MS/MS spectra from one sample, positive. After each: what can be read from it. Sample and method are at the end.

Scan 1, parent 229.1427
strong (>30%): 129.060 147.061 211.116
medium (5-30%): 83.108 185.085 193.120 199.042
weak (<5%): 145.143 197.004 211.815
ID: The ion is C12H21O4+. This scan alone may not settle the call. Much of the strong signal is not assigned to this ion. Observed at 513 s.

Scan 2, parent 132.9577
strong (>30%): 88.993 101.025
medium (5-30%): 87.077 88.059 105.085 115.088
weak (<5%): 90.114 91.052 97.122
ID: Likely inorganic or metal-containing ion. This scan alone may not settle the call. Estimated probability 0.75. Observed at 513 s.

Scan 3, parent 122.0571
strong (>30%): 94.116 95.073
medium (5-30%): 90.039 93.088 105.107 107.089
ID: Ion formula probably C5H9NNaO+. Another ion of the same compound would help confirm this. Much of the strong signal is not assigned to this ion. Observed at 514 s.

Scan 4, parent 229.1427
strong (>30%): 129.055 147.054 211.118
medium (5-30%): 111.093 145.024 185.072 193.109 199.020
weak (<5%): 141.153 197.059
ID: The ion is C12H21O4+. This scan alone may not settle the call. Much of the strong signal is not assigned to this ion. Observed at 514 s.

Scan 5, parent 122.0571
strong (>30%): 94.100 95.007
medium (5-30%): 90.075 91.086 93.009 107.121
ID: Ion formula probably C5H9NNaO+. Another ion of the same compound would help confirm this. Much of the strong signal is not assigned to this ion. Observed at 515 s.

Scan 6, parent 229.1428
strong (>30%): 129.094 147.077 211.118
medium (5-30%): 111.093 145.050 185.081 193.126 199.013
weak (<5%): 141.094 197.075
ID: Ion formula probably C12H21O4+. This scan alone may not settle the call. Much of the strong signal is not assigned to this ion. Observed at 515 s.

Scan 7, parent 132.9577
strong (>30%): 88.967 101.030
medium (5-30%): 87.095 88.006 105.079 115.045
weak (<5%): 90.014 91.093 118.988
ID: Likely inorganic or metal-containing ion. This scan alone may not settle the call. Estimated probability 0.71. Observed at 515 s.

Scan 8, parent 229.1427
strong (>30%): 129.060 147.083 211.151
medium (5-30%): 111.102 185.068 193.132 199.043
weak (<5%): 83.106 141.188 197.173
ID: Ion formula probably C12H21O4+. This scan alone may not settle the call. Much of the strong signal is not assigned to this ion. Observed at 516 s.

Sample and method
Organism: Homo sapiens
Instrument: LTQ Orbitrap Velos (Thermo Scientific)
Preparation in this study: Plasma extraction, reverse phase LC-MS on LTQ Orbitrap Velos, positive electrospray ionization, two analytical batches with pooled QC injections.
Material: maternal plasma
Project: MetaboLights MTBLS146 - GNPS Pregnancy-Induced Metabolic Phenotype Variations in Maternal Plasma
Keywords: Homo sapiens
